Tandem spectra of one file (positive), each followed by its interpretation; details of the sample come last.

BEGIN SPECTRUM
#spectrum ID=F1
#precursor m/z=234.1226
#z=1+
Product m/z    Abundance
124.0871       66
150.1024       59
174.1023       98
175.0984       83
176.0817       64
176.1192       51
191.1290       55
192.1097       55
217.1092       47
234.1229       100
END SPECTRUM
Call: Likely formula C12H15N3O2 ([M+H]+, ion C12H16N3O2+). Confidence 0.72. RT 347 s.
Peak formulas, by exact mass: m/z 234.1229 C12H16N3O2+ (precursor); m/z 176.1192 C10H14N3+ loss of C2H2O2; m/z 176.0817 C9H10N3O+ loss of C3H6O; m/z 175.0984 C11H13NO+•; m/z 174.1023 C10H12N3+ loss of C2H4O2; m/z 150.1024 C8H12N3+ loss of C4H4O2; m/z 124.0871 C6H10N3+

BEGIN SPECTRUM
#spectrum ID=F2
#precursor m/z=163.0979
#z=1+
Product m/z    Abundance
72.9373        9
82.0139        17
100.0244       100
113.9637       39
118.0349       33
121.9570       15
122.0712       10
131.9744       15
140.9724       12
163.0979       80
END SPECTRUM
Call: Best ion formula, uncertain: C8H11N4+. The call may need more than this one scan. Some main peaks are unassigned, so the spectrum may be mixed. RT 616 s.

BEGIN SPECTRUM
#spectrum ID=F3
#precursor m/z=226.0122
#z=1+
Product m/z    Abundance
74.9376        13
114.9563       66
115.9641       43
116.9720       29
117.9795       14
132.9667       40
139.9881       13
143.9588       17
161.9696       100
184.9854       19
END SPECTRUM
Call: Likely inorganic or metal-containing ion. Confidence 0.80. RT 359 s.

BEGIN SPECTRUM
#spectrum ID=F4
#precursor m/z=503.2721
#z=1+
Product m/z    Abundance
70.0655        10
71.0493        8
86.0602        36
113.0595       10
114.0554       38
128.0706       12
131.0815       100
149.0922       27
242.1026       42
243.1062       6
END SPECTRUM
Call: [M+H]+ of C22H38N4O9; a weak lead is CC(=CC(=O)N(O)CCCC(N)C(=O)OCCC(C)=CC(=O)N(O)CCCC(N)C(=O)O)CCO or something close to it. Class: Carboxylic acids and derivatives. Confidence 0.52. RT 598 s.
Peak formulas, by exact mass: m/z 242.1026 C11H16NO5+; m/z 149.0922 C5H13N2O3+; m/z 131.0815 C5H11N2O2+; m/z 128.0706 C6H10NO2+; m/z 114.0554 C5H8NO2+; m/z 113.0595 C6H9O2+; m/z 86.0602 C4H8NO+; m/z 71.0493 C4H7O+; m/z 70.0655 C4H8N+
Possible structures for C22H38N4O9 [M+H]+ (probability): CC(=CC(=O)N(O)CCCC(N)C(=O)OCCC(C)=CC(=O)N(O)CCCC(N)C(=O)O)CCO 26%; not listed 74%

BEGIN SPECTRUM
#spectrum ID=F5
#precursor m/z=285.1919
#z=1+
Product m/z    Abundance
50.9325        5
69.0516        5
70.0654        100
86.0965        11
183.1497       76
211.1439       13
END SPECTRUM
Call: [M+H]+ of C13H24N4O3; a weak lead is Melanocyte-inhibiting factor, CC(C)CC(NC(=O)C1CCCN1)C(=O)NCC(N)=O or something close to it. Confidence 0.69. RT 415 s.
Peak formulas, by exact mass: m/z 211.1439 C11H19N2O2+ loss of C2H6N2O; m/z 183.1497 C10H19N2O+; m/z 86.0965 C5H12N+; m/z 70.0654 C4H8N+

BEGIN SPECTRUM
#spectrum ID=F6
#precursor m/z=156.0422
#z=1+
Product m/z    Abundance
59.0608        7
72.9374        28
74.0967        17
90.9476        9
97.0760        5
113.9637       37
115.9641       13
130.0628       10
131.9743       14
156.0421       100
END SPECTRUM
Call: Likely inorganic or metal-containing ion. A better scan would help confirm this. Confidence 0.78. RT 352 s.

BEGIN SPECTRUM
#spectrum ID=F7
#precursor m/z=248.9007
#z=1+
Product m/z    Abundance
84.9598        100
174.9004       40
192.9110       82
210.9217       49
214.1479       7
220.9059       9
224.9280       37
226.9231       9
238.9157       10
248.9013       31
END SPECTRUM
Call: Likely inorganic or metal-containing ion. Confidence 0.80. RT 592 s.

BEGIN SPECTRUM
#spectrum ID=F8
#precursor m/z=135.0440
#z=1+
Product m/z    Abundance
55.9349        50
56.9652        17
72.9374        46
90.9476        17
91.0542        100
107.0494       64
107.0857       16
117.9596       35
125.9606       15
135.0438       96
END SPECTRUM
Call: Ion formula C8H7O2+; adduct and structure open. RT 444 s.

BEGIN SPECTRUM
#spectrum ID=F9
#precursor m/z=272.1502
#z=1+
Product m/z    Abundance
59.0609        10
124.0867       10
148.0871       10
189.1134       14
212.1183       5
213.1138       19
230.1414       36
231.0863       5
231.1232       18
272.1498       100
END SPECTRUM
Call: Ion formula C14H18N5O+; adduct and structure open. Another ion of the same compound would help confirm this. Confidence 0.97. RT 347 s.
Peak formulas, by exact mass: m/z 272.1498 C14H18N5O+ (precursor); m/z 231.1232 C12H15N4O+ loss of C2H3N; m/z 213.1138 C12H13N4+ loss of C2H5NO; m/z 212.1183 C13H14N3+ loss of CH4N2O; m/z 189.1134 C10H13N4+ loss of C4H5NO; m/z 148.0871 C8H10N3+; m/z 124.0867 C6H10N3+; m/z 59.0609 C2H7N2+

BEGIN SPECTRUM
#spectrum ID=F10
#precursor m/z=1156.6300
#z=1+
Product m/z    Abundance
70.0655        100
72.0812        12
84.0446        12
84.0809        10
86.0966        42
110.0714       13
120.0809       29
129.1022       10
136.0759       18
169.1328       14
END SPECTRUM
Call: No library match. No confident formula. Small ions: 136.0759 C8H10NO+, 129.1022 C6H13N2O+, 120.0809 C8H10N+, 110.0714 C5H8N3+, 86.0966 C5H12N+, 84.0809 C5H10N+, 84.0446 C4H6NO+, 72.0812 C4H10N+, 70.0655 C4H8N+. RT 613 s.

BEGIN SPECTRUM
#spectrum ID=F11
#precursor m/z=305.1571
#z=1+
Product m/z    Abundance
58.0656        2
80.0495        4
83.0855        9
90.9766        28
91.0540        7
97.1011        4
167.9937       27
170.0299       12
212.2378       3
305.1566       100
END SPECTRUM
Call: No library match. No confident formula. Small ions: 97.1011 C7H13+, 91.0540 C7H7+, 83.0855 C6H11+, 80.0495 C5H6N+, 58.0656 C3H8N+. RT 349 s.

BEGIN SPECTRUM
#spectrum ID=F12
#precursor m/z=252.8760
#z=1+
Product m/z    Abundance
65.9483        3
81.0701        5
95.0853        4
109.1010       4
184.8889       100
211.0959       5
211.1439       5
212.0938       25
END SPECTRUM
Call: Likely inorganic or metal-containing ion. A better scan would help confirm this. Confidence 0.78. RT 353 s.

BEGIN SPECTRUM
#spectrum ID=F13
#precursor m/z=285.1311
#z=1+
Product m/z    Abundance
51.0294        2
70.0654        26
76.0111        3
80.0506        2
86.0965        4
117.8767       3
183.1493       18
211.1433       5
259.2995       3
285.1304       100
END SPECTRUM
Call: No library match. No confident formula. Small ions: 86.0965 C5H12N+, 70.0654 C4H8N+. RT 609 s.

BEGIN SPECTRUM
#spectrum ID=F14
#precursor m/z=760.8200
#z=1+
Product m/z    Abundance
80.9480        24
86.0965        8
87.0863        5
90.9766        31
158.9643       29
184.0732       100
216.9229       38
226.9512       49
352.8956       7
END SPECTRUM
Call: Probably not a sample metabolite as such: salt cluster ion, C10H10O20ClNa12+. Confidence 0.61. RT 353 s.

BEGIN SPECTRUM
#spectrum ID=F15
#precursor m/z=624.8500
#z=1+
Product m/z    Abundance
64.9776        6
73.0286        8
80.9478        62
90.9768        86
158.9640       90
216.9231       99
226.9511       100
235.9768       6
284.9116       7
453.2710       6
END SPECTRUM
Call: Likely inorganic or metal-containing ion. Confidence 0.80. RT 352 s.

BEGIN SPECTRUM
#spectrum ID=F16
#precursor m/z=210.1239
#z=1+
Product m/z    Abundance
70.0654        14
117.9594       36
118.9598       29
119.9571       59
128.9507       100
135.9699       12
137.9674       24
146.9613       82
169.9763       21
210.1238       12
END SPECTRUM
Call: Best ion formula, uncertain: C10H16N3O2+. A better scan would help confirm this. Some main peaks are unassigned, so the spectrum may be mixed. RT 356 s.

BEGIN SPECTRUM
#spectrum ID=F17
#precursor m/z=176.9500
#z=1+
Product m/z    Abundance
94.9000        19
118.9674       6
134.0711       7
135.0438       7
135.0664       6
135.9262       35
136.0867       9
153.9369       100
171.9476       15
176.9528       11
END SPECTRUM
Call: Likely inorganic or metal-containing ion. Confidence 0.80. RT 364 s.

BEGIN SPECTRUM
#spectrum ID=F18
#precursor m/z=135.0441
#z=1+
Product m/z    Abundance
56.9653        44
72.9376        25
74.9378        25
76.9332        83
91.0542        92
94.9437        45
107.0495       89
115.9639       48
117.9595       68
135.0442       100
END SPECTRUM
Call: Ion formula C8H7O2+; adduct and structure open. Some main peaks are unassigned, so the spectrum may be mixed. RT 566 s.

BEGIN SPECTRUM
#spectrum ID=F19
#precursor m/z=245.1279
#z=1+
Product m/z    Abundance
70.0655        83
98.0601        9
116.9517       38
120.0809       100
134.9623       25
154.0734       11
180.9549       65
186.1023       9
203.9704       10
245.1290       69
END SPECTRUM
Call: Likely formula C14H16N2O2 ([M+H]+, ion C14H17N2O2+). Class: Carboxylic acids and derivatives. Confidence 0.87. RT 359 s.
Peak formulas, by exact mass: m/z 245.1290 C14H17N2O2+ (precursor); m/z 154.0734 C7H10N2O2+•; m/z 120.0809 C8H10N+; m/z 98.0601 C5H8NO+; m/z 70.0655 C4H8N+
Possible structures for C14H16N2O2 [M+H]+ (probability): cyclo(L-Phe-D-Pro), O=C1NC(Cc2ccccc2)C(=O)N2CCCC12 39%; not listed 61%

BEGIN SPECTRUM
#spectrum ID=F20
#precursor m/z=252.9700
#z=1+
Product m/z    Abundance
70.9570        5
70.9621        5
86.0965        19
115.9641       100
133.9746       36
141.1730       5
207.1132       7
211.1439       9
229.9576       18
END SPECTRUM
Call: Likely inorganic or metal-containing ion. Confidence 0.80. RT 362 s.

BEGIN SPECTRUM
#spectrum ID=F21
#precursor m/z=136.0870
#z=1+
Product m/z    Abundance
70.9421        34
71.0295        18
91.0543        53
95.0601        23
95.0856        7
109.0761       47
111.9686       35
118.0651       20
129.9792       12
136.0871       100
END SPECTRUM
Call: Ion formula C7H10N3+; adduct and structure open. RT 616 s.

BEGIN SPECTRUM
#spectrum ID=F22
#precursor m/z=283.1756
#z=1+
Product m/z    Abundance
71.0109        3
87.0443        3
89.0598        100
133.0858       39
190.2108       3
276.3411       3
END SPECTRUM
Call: [M+H]+ of C12H26O7; probably Hexaethylene glycol, OCCOCCOCCOCCOCCOCCO or a near isomer. Class: Organooxygen compounds. Confidence 0.80. RT 597 s.
Peak formulas, by exact mass: m/z 133.0858 C6H13O3+; m/z 89.0598 C4H9O2+
Possible structures for C12H26O7 [M+H]+ (probability): Hexaethylene glycol, OCCOCCOCCOCCOCCOCCO 41%; not listed 59%

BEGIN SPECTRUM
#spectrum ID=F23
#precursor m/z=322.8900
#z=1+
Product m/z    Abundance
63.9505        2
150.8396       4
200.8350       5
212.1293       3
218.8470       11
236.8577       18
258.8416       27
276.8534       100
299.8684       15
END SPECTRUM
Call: Likely inorganic or metal-containing ion. Confidence 0.80. RT 360 s.

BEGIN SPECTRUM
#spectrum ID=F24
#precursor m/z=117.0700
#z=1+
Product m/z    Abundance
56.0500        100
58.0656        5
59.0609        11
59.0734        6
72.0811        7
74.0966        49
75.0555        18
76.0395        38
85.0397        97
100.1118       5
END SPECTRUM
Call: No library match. No confident formula. RT 349 s.

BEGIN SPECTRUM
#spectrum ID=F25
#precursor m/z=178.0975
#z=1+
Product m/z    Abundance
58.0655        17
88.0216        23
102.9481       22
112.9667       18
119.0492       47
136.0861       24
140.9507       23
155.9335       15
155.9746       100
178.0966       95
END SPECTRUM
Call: Best ion formula, uncertain: C9H12N3O+. The call may need more than this one scan. RT 366 s.

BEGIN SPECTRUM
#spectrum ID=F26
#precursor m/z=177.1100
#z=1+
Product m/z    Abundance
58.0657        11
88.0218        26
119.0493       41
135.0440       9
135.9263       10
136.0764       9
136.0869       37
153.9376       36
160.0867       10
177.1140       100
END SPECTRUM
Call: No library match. No confident formula. Small ions: 58.0657 C3H8N+. RT 372 s.

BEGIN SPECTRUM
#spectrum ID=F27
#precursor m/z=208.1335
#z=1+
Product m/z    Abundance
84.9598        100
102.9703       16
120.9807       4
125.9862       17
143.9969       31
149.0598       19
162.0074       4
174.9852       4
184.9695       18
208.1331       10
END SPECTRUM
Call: Best ion formula, uncertain: C12H18NO2+. Some main peaks are unassigned, so the spectrum may be mixed. RT 591 s.

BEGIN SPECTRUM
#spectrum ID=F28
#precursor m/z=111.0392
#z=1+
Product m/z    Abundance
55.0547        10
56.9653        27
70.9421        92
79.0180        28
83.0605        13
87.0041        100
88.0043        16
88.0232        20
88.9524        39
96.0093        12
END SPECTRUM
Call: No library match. No confident formula. RT 460 s.

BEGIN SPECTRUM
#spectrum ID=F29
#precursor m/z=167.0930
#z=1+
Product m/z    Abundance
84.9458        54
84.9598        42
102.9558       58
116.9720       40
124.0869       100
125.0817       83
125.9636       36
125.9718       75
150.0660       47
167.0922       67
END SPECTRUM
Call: Likely formula C7H10N4O ([M+H]+, ion C7H11N4O+). Some main peaks are unassigned, so the spectrum may be mixed. RT 360 s.

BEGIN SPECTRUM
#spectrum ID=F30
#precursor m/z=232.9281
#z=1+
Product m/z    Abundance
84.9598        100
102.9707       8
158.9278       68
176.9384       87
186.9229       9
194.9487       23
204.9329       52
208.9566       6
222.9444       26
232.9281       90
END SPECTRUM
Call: Likely inorganic or metal-containing ion. Confidence 0.80. RT 463 s.

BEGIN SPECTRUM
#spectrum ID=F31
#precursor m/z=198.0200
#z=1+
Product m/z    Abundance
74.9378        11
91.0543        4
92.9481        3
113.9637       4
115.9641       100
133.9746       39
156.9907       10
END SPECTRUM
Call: Likely inorganic or metal-containing ion. Confidence 0.80. RT 361 s.

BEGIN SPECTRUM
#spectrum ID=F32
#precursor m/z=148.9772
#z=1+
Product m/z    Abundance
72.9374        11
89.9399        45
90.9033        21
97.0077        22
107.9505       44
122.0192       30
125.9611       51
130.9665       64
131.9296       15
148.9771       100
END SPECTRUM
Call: Likely inorganic or metal-containing ion. Confidence 0.80. RT 484 s.

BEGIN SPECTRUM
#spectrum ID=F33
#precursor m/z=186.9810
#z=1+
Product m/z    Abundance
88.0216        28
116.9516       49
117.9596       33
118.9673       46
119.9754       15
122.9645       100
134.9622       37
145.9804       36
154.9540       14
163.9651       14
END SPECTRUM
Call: Likely inorganic or metal-containing ion. Confidence 0.80. RT 357 s.

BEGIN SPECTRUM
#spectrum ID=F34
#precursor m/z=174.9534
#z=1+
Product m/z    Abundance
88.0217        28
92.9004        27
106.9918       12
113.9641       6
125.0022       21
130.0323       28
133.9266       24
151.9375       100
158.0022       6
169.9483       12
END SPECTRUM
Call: Likely inorganic or metal-containing ion. Confidence 0.80. RT 588 s.

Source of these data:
Instrument: Q Exactive
This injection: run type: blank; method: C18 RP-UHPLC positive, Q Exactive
Data set: cheese cultures - Jan 2018
Repository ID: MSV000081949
